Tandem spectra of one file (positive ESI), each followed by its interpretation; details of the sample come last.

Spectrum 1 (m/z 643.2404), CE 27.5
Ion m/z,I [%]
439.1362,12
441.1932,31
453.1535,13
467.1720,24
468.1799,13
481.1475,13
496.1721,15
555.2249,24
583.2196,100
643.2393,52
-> Losses from the precursor: C2H4O2 to 583.2196.

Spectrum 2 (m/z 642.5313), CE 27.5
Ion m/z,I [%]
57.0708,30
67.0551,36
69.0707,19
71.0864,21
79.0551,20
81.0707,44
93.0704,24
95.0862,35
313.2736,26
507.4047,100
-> By mass alone: 95.0862 C7H11+, 93.0704 C7H9+.

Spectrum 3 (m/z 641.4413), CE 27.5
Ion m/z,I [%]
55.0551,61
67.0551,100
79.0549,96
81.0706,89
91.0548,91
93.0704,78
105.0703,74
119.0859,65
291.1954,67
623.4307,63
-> Losses from the precursor: H2O to 623.4307. By mass alone: 119.0859 C9H11+, 105.0703 C8H9+, 93.0704 C7H9+, 91.0548 C7H7+. Possible markers: 91.0548 (benzyl or tropylium).

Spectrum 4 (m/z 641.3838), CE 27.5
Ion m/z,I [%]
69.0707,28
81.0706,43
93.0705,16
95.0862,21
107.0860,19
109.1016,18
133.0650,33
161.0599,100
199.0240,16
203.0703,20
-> By mass alone: 109.1016 C8H13+, 107.0860 C8H11+, 95.0862 C7H11+, 93.0705 C7H9+.

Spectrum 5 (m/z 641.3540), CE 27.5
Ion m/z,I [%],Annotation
67.0551,96,C5H7+
71.0500,43,C4H7O+
79.0550,42,C6H7+
81.0342,100,C5H5O+
81.0707,48,C6H9+
91.0549,59,C7H7+
93.0705,42,C7H9+
95.0499,33,C6H7O+
109.1016,49,C8H13+
211.1330,46,C12H19O3+
-> Ion formula probably C33H53O12+. (p = 0.77).

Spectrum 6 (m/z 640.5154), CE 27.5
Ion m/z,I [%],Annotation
57.0707,58,C4H9+
67.0551,59,C5H7+
69.0707,30,C5H9+
71.0863,33,C5H11+
79.0552,32,C6H7+
81.0707,67,C6H9+
93.0705,36,C7H9+
95.0861,49,C7H11+
313.2741,69,C19H37O3+
507.4048,100,C31H55O5+
-> Ion C37H70NO7+, likely [M+NH4]+ of C37H66O7; structure open. (p = 0.73).

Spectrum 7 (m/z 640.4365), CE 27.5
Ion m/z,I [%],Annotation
81.0706,45,C6H9+
91.0549,54,C7H7+
93.0705,55,C7H9+
105.0703,100,C8H9+
107.0860,42,C8H11+
119.0859,88,C9H11+
131.0857,52,C10H11+
133.1014,64,C10H13+
143.0858,45,C11H11+
145.1013,87,C11H13+
-> Ion formula probably C42H58NO4+. (p = 0.72).

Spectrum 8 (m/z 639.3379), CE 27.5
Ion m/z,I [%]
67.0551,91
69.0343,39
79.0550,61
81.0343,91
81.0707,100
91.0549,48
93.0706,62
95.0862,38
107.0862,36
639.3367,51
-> By mass alone: 107.0862 C8H11+.

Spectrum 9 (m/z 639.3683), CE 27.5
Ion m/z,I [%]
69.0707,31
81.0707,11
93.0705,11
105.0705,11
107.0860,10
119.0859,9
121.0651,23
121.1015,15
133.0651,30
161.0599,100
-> By mass alone: 121.1015 C9H13+, 121.0651 C8H9O+, 119.0859 C9H11+, 107.0860 C8H11+, 105.0705 C8H9+, 93.0705 C7H9+.

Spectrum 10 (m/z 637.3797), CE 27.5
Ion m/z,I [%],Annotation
57.0708,26,C4H9+
61.0293,51,C2H5O2+
69.0343,23,C4H5O+
71.0863,20,C5H11+
81.0342,19,C5H5O+
85.0291,65,C4H5O2+
91.0396,37,C3H7O3+
97.0289,56,C5H5O2+
127.0393,24,C6H7O3+
313.2737,100,C19H37O3+
-> Ion formula probably C31H57O13+.

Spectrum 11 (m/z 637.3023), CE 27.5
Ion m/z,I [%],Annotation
417.2112,3,
431.1844,4,C25H25N3O4+•
445.2012,9,C28H29O5+
458.2098,7,
459.2193,7,C30H27N4O+
460.2269,6,C32H30NO2+
461.1984,5,C29H25N4O2+
518.2335,7,C34H32NO4+
605.2776,15,C36H37N4O5+ (CH4O lost)
637.3028,100,precursor
-> Ion C37H41N4O6+, likely [M+H]+ of C37H40N4O6; structure open. Likely class: Tetrapyrroles and derivatives. (p = 0.89).
Structure candidates for C37H40N4O6 [M+H]+, most likely first: C=CC1=C(C)C2=CC3=NC(=C(CC(=O)OC)C4=NC(=CC5=NC(=CC1=N2)C(C)=C5CC)C(C)=C4C(=O)OC)C(CCC(=O)OC)C3C (17%); C=Cc1c2[nH]c(c1C)C=C1NC(=C3c4[nH]c(c(C)c4C(=O)C3C(=O)OC)C=c3[nH]c(c(C=O)c3CC)=C2)C(CCC(=O)OCC)C1C (9%); not listed (74%)

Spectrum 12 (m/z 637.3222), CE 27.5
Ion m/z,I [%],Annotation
67.0551,37,C5H7+
79.0550,37,C6H7+
81.0342,100,C5H5O+
81.0706,39,C6H9+
83.0498,25,C5H7O+
91.0549,36,C7H7+
93.0705,33,C7H9+
193.1224,25,C12H17O2+
211.1328,44,C12H19O3+
637.3212,60,precursor
-> Ion formula probably C33H49O12+. (p = 0.56).

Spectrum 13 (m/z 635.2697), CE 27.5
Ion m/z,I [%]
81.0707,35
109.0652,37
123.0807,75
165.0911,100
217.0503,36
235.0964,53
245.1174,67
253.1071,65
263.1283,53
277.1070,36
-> Candidate ion formulas, none certain: C32H43O13+ 0.51. The first would be C32H42O13 as [M+H]+. Under C32H43O13+: peaks explained: 277.1070 C15H17O5+, 263.1283 C15H19O4+, 253.1071 C13H17O5+, 245.1174 C15H17O3+, 235.0964 C13H15O4+, 217.0503 C12H9O4+, 165.0911 C10H13O2+, 123.0807 C8H11O+, 109.0652 C7H9O+, 81.0707 C6H9+.

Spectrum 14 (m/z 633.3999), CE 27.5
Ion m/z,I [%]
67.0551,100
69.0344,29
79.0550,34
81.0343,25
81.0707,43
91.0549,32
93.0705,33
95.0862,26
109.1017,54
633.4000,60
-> By mass alone: 109.1017 C8H13+.

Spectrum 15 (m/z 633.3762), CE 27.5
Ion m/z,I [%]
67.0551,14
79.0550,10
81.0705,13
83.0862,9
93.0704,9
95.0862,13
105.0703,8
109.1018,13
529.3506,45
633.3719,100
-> By mass alone: 109.1018 C8H13+, 105.0703 C8H9+, 93.0704 C7H9+.

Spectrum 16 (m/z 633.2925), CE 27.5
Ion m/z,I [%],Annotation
249.1021,9,C16H13N2O+
251.1181,11,C16H15N2O+
386.1872,9,C24H24N3O2+
414.1814,9,C25H24N3O3+
432.1926,59,C25H26N3O4+
460.1878,12,C26H26N3O5+
492.2134,100,C27H30N3O6+
573.2707,23,C32H37N4O6+ (C2H4O2 lost)
601.2678,14,C33H37N4O7+ (CH4O lost)
633.2971,8,precursor
-> Ion C34H41N4O8+, likely [M+H]+ of C34H40N4O8; structure open. Likely class: Tetrapyrroles and derivatives. (p = 0.77).
Structure candidates for C34H40N4O8 [M+H]+, most likely first: C=CC1=C(C)C(CC2=NC(=C3c4[nH]c(CC5NC(=O)C(C)=C5CCO)c(C)c4C(=O)C3C(=O)OC)C(CCC(=O)O)C2C)NC1=O (in silico) (15%); COC(=O)C1C(=O)c2c([nH]c(Cc3[nH]c(C=O)c(C)c3CCO)c2C)C1=C1N=C(CC2NC(=O)C(C)=C2C)C(C)C1CCC(=O)O (in silico) (3%); not listed (82%)

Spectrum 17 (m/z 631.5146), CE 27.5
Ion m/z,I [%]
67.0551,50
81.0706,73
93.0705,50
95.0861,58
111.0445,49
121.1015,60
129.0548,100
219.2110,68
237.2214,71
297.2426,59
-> By mass alone: 129.0548 C6H9O3+, 121.1015 C9H13+, 111.0445 C6H7O2+, 95.0861 C7H11+, 93.0705 C7H9+.

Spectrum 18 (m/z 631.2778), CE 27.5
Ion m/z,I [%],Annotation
122.0603,27,C7H8NO+
140.0707,41,C7H10NO2+
204.0658,42,C11H10NO3+
287.1391,30,C16H19N2O3+
313.1183,39,C17H17N2O4+
399.1582,26,C24H21N3O3+•
400.1658,35,C24H22N3O3+
458.1713,44,C26H24N3O5+
459.1791,25,C26H25N3O5+•
599.2504,100,C33H35N4O7+ (CH4O lost)
-> [M+H]+ of C34H38N4O8; a weak lead is C=CC1=C(C)C(=Cc2[nH]c(C3c4[nH]c(CC5NC(=O)C(C)=C5CCO)c(C)c4C(=O)C3C(=O)OC)c(CCC(=O)O)c2C)NC1=O or something close to it. Likely class: Tetrapyrroles and derivatives. (p = 0.51).
Structure candidates for C34H38N4O8 [M+H]+, most likely first: C=CC1=C(C)C(=Cc2[nH]c(C3c4[nH]c(CC5NC(=O)C(C)=C5CCO)c(C)c4C(=O)C3C(=O)OC)c(CCC(=O)O)c2C)NC1=O (38%); C=CC1=C(C)C(c2[nH]c(C3c4[nH]c(Cc5[nH]c(C=O)c(C)c5CCO)c(C)c4C(=O)C3C(=O)OC)c(CCC(=O)O)c2C)NC1=O (6%); not listed (56%)

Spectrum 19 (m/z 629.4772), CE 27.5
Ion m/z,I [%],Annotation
67.0551,89,C5H7+
71.0864,50,C5H11+
79.0550,80,C6H7+
81.0706,100,C6H9+
91.0548,55,C7H7+
93.0705,90,C7H9+
95.0862,79,C7H11+
107.0860,50,C8H11+
121.1015,55,C9H13+
611.4669,81,C39H63O5+ (H2O lost)
-> Ion formula probably C39H65O6+.

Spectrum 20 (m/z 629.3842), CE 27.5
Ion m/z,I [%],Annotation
67.0551,10,C5H7+
79.0549,7,C6H7+
81.0706,13,C6H9+
93.0705,8,C7H9+
95.0860,9,C7H11+
121.0651,23,C8H9O+
121.1016,7,C9H13+
161.0598,24,C10H9O2+
299.0911,9,C17H15O5+
425.1960,100,C25H29O6+
-> Ion formula probably C40H53O6+. The call may need more than this one scan. (p = 0.68).

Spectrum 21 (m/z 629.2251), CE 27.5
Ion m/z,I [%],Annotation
425.1633,15,C27H23NO4+•
439.1357,20,
441.1938,42,C26H25N4O3+
453.1535,25,C23H23N3O7+•
467.1720,27,C27H23N4O4+
468.1794,19,
541.2094,50,C30H29N4O6+ (C3H4O3 lost)
569.2037,100,C31H29N4O7+ (C2H4O2 lost)
597.1982,25,C32H29N4O8+ (CH4O lost)
629.2239,64,precursor
-> Ion formula probably C33H33N4O9+. (p = 0.59).

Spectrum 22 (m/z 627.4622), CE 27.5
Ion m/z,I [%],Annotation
67.0551,79,C5H7+
79.0550,73,C6H7+
81.0706,100,C6H9+
91.0549,74,C7H7+
93.0705,74,C7H9+
105.0704,70,C8H9+
219.1745,91,C15H23O+
275.2007,63,C18H27O2+
335.2579,95,C21H35O3+
609.4516,67,C39H61O5+ (H2O lost)
-> Ion formula probably C39H63O6+.

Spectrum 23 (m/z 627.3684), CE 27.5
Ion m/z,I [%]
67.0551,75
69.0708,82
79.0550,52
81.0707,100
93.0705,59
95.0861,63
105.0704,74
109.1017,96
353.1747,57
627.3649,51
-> By mass alone: 109.1017 C8H13+, 105.0704 C8H9+, 95.0861 C7H11+.

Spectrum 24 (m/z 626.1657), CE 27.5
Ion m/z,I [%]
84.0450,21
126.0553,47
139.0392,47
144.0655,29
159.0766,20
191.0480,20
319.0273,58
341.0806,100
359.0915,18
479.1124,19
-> By mass alone: 159.0766 C6H11N2O3+, 144.0655 C6H10NO3+, 139.0392 C7H7O3+, 126.0553 C6H8NO2+.

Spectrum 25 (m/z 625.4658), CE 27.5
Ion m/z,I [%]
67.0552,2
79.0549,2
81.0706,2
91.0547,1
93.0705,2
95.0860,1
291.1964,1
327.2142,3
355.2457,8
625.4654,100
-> Candidate ion formulas, none certain: C34H66NaO8+ 0.22. By mass alone: 95.0860 C7H11+, 93.0705 C7H9+, 91.0547 C7H7+. Possible markers: 91.0547 (benzyl or tropylium).

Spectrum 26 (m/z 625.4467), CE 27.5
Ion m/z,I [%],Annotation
55.0552,29,C4H7+
67.0551,56,C5H7+
79.0550,40,C6H7+
81.0706,49,C6H9+
91.0549,33,C7H7+
93.0705,33,C7H9+
95.0862,35,C7H11+
105.0704,29,C8H9+
607.4359,40,C39H59O5+ (H2O lost)
625.4471,100,precursor
-> Ion formula probably C39H61O6+. (p = 0.81).

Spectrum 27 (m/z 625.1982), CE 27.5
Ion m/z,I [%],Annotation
85.0291,56,C4H5O2+
205.0499,59,C11H9O4+
235.0604,81,C12H11O5+
247.0607,83,C13H11O5+
259.0604,99,C14H11O5+
277.0710,80,C14H13O6+
289.0712,100,C15H13O6+
301.0708,86,C16H13O6+
313.0685,56,
325.0926,68,C15H17O8+
-> Ion formula probably C25H37O18+. (p = 0.65).

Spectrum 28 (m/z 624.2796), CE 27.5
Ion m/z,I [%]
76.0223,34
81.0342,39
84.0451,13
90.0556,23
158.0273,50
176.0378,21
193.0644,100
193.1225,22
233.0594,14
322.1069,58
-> Not annotated.

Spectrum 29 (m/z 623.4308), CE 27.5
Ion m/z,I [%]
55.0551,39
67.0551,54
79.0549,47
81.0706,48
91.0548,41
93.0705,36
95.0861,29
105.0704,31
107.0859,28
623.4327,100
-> By mass alone: 107.0859 C8H11+, 105.0704 C8H9+, 95.0861 C7H11+, 93.0705 C7H9+, 91.0548 C7H7+. Possible markers: 91.0548 (benzyl or tropylium).

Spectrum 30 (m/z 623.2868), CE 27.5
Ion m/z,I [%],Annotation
433.2030,6,C28H25N4O+
445.1993,4,C26H27N3O4+•
447.2177,5,
458.2094,6,
459.2186,5,
518.2312,4,C32H30N4O3+•
533.2551,6,C33H33N4O3+ (C3H6O3 lost)
563.2664,7,C34H35N4O4+ (C2H4O2 lost)
605.2771,10,C36H37N4O5+ (H2O lost)
623.2870,100,precursor
-> Ion formula probably C36H39N4O6+. (p = 0.63).

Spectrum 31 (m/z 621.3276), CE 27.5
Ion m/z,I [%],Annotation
55.0552,32,C4H7+
67.0551,48,C5H7+
79.0550,43,C6H7+
81.0342,100,C5H5O+
81.0706,54,C6H9+
91.0548,51,C7H7+
93.0706,31,C7H9+
95.0497,41,C6H7O+
105.0703,31,C8H9+
621.3264,72,precursor
-> Ion formula probably C33H49O11+. (p = 0.77).

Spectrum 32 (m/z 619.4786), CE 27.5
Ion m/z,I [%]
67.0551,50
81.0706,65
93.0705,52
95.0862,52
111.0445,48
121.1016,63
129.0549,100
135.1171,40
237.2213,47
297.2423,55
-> By mass alone: 135.1171 C10H15+, 129.0549 C6H9O3+, 121.1016 C9H13+, 111.0445 C6H7O2+, 95.0862 C7H11+.

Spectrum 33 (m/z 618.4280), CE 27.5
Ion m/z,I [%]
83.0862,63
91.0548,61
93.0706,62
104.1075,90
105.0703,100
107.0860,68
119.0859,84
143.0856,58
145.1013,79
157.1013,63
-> By mass alone: 157.1013 C12H13+, 145.1013 C11H13+, 143.0856 C11H11+, 119.0859 C9H11+, 107.0860 C8H11+, 105.0703 C8H9+, 104.1075 C5H14NO+, 91.0548 C7H7+. Possible markers: 104.1075 (choline), 91.0548 (benzyl or tropylium).

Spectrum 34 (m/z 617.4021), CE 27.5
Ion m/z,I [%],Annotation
55.0551,3,C4H7+
67.0551,8,C5H7+
69.9496,3,
79.0550,4,C6H7+
81.0707,6,C6H9+
93.0705,6,C7H9+
95.0862,5,C7H11+
107.0862,3,C8H11+
283.1516,18,C13H24NaO5+
617.4026,100,precursor
-> Ion C34H58NaO8+, likely [M+Na]+ of C34H58O8; structure open. (p = 0.77).

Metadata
Study organism: Rhynchosia volubilis
MS platform: Q Exactive
Project: Reference metabolome of Rhynchosia volubilis, several tissues, redundant spectra removed
